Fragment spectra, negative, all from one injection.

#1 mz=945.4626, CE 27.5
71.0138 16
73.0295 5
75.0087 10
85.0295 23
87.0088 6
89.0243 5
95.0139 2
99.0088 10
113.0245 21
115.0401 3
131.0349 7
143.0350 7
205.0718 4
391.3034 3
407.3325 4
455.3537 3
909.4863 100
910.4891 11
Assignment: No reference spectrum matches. Formula: undetermined. Neutral losses: HCl to 909.4863. Small ions: 143.0350 C6H7O4-, 131.0349 C5H7O4-, 113.0245 C5H5O3-, 99.0088 C4H3O3-, 89.0243 C3H5O3-, 87.0088 C3H3O3-, 85.0295 C4H5O2-, 75.0087 C2H3O3-, 73.0295 C3H5O2-, 71.0138 C3H3O2-. Possible markers: 113.0245 (hexuronic acid or hexose fragment).

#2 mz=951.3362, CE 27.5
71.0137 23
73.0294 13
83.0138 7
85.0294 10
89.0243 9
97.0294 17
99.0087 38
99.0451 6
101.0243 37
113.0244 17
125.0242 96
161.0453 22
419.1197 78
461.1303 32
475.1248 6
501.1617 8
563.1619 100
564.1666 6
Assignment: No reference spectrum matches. Formula: undetermined. Small ions: 161.0453 C6H9O5-, 125.0242 C6H5O3-, 113.0244 C5H5O3-, 101.0243 C4H5O3-, 99.0451 C5H7O2-, 99.0087 C4H3O3-, 97.0294 C5H5O2-, 89.0243 C3H5O3-, 85.0294 C4H5O2-, 83.0138 C4H3O2-, 73.0294 C3H5O2-, 71.0137 C3H3O2-. Possible markers: 161.0453 (hexose fragment), 113.0244 (hexuronic acid or hexose fragment).

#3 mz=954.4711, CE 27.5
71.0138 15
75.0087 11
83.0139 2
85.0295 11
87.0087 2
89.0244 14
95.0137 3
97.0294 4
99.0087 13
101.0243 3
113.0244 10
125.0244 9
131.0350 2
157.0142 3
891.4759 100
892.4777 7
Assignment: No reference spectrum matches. Formula: undetermined. Small ions: 125.0244 C6H5O3-, 113.0244 C5H5O3-, 99.0087 C4H3O3-, 89.0244 C3H5O3-, 85.0295 C4H5O2-, 75.0087 C2H3O3-, 71.0138 C3H3O2-.

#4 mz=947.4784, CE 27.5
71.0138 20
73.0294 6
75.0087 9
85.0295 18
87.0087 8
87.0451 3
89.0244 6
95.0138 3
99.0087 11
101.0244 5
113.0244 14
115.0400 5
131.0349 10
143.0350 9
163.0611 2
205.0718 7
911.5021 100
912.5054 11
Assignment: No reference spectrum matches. Formula: undetermined. Neutral losses: HCl to 911.5021. Small ions: 143.0350 C6H7O4-, 131.0349 C5H7O4-, 113.0244 C5H5O3-, 99.0087 C4H3O3-, 89.0244 C3H5O3-, 87.0087 C3H3O3-, 85.0295 C4H5O2-, 75.0087 C2H3O3-, 73.0294 C3H5O2-, 71.0138 C3H3O2-.

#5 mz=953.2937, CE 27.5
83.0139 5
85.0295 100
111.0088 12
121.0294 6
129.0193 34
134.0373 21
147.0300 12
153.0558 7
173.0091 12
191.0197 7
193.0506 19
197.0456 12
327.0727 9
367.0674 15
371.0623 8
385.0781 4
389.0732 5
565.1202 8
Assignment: Ion formula probably C43H53O24-. Estimated probability 0.76.
Peak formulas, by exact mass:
- 83.0139: C4H3O2-
- 85.0295: C4H5O2-
- 111.0088: C5H3O3-
- 121.0294: C7H5O2-
- 129.0193: C5H5O4-
- 134.0373: C8H6O2-•
- 147.0300: C5H7O5-
- 153.0558: C8H9O3-
- 173.0091: C6H5O6-
- 191.0197: C6H7O7-
- 193.0506: C10H9O4-
- 197.0456: C9H9O5-
- 327.0727: C14H15O9-
- 367.0674: C16H15O10-
- 371.0623: C15H15O11-
- 385.0781: C16H17O11-
- 389.0732: C15H17O12-
- 565.1202: C25H25O15-

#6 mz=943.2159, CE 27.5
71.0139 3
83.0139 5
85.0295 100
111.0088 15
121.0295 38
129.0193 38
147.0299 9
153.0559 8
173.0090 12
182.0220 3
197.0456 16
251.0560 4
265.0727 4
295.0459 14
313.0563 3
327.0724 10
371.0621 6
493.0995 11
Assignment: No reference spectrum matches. Formula: undetermined. Small ions: 173.0090 C6H5O6-, 153.0559 C8H9O3-, 147.0299 C5H7O5-, 129.0193 C5H5O4-, 111.0088 C5H3O3-, 85.0295 C4H5O2-, 83.0139 C4H3O2-.

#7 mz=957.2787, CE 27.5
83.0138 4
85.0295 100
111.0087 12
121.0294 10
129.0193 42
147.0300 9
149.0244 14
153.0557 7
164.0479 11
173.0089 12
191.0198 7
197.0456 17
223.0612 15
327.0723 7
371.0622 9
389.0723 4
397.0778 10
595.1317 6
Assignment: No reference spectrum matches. Formula: undetermined. Small ions: 153.0557 C8H9O3-, 147.0300 C5H7O5-, 129.0193 C5H5O4-, 111.0087 C5H3O3-, 85.0295 C4H5O2-.

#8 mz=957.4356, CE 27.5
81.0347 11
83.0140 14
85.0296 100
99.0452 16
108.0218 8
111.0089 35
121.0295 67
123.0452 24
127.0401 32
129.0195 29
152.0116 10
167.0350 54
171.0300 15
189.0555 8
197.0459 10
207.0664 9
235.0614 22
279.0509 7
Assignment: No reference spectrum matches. Formula: undetermined. Small ions: 171.0300 C7H7O5-, 129.0195 C5H5O4-, 127.0401 C6H7O3-, 123.0452 C7H7O2-, 111.0089 C5H3O3-, 99.0452 C5H7O2-, 85.0296 C4H5O2-, 83.0140 C4H3O2-, 81.0347 C5H5O-.

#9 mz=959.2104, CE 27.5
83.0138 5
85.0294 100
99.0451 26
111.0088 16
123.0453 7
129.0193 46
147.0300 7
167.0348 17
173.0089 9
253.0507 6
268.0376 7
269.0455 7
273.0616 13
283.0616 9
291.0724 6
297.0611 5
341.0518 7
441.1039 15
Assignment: Ion formula probably C43H43O25-. Estimated probability 0.59.
Peak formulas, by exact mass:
- 83.0138: C4H3O2-
- 85.0294: C4H5O2-
- 99.0451: C5H7O2-
- 111.0088: C5H3O3-
- 123.0453: C7H7O2-
- 129.0193: C5H5O4-
- 147.0300: C5H7O5-
- 167.0348: C8H7O4-
- 173.0089: C6H5O6-
- 253.0507: C15H9O4-
- 269.0455: C15H9O5-
- 273.0616: C11H13O8-
- 283.0616: C16H11O5-
- 291.0724: C11H15O9-
- 297.0611: C13H13O8-
- 341.0518: C14H13O10-
- 441.1039: C19H21O12-

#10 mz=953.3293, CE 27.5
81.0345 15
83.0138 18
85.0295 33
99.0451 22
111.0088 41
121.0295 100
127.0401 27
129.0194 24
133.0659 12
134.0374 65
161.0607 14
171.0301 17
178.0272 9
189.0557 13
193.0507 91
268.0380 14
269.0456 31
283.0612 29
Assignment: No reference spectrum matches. Formula: undetermined. Small ions: 171.0301 C7H7O5-, 129.0194 C5H5O4-, 127.0401 C6H7O3-, 111.0088 C5H3O3-, 99.0451 C5H7O2-, 85.0295 C4H5O2-, 83.0138 C4H3O2-, 81.0345 C5H5O-.

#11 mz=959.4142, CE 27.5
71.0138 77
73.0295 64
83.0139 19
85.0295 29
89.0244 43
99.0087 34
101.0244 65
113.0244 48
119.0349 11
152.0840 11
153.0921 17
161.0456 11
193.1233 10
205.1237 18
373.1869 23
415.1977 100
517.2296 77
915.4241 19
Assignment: Ion formula probably C45H67O22-. Estimated probability 0.59.
Chance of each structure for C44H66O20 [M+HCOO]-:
- Acetylthevetin A, COC1C(OC2OC(COC3OC(CO)C(O)C(O)C3O)C(O)C(O)C2O)C(C)OC(OC2CCC3(C=O)C(CCC4C3CCC3(C)C(C5=CC(=O)OC5)CCC43O)C2)C1OC(C)=O, p=0.14
- COC1C(OC2OC(COC3OC(CO)C(O)C(O)C3O)C(O)C(O)C2O)C(C)OC(OC2CCC3(C)C(C2)CC2OC24C3CCC2(C)C(C3=CC(=O)OC3)CCC24O)C1OC(C)=O, p=0.05
- none of these, p=0.81
Peak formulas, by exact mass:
- 71.0138: C3H3O2-
- 73.0295: C3H5O2-
- 83.0139: C4H3O2-
- 85.0295: C4H5O2-
- 89.0244: C3H5O3-
- 99.0087: C4H3O3-
- 101.0244: C4H5O3-
- 113.0244: C5H5O3-
- 119.0349: C4H7O4-
- 152.0840: C9H12O2-•
- 153.0921: C9H13O2-
- 161.0456: C6H9O5-
- 193.1233: C12H17O2-
- 205.1237: C13H17O2-
- 373.1869: C18H29O8-
- 415.1977: C20H31O9-
- 517.2296: C24H37O12-
- 915.4241: C44H67O20- (loss of CO2)

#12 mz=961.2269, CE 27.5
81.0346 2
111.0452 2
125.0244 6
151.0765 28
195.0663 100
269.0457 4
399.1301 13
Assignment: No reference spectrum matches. Formula: undetermined. Small ions: 151.0765 C9H11O2-, 125.0244 C6H5O3-.

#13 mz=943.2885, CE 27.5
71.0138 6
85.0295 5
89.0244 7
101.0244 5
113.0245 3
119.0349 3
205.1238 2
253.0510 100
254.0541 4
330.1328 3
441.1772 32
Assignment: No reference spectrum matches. Formula: undetermined. Small ions: 101.0244 C4H5O3-, 89.0244 C3H5O3-, 71.0138 C3H3O2-.

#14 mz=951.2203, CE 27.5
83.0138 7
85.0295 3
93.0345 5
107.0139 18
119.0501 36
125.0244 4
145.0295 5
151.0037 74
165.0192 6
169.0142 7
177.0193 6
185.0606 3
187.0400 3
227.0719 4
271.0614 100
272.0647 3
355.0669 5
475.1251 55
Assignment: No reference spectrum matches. Formula: undetermined. Small ions: 93.0345 C6H5O-, 83.0138 C4H3O2-.

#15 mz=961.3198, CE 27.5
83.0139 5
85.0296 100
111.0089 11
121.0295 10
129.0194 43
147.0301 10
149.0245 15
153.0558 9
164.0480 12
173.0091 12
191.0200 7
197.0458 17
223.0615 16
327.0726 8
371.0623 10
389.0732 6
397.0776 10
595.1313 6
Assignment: Ion formula probably C42H57O25-. Estimated probability 0.70.
Peak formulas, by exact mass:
- 83.0139: C4H3O2-
- 85.0296: C4H5O2-
- 111.0089: C5H3O3-
- 121.0295: C7H5O2-
- 129.0194: C5H5O4-
- 147.0301: C5H7O5-
- 149.0245: C8H5O3-
- 153.0558: C8H9O3-
- 164.0480: C9H8O3-•
- 173.0091: C6H5O6-
- 191.0200: C6H7O7-
- 197.0458: C9H9O5-
- 223.0615: C11H11O5-
- 327.0726: C14H15O9-
- 371.0623: C15H15O11-
- 389.0732: C15H17O12-
- 397.0776: C17H17O11-
- 595.1313: C26H27O16-

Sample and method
Study organism: Glycine max
Mass spectrometer: Q Exactive
Project: Reference metabolome of Glycine max, several tissues, redundant spectra removed
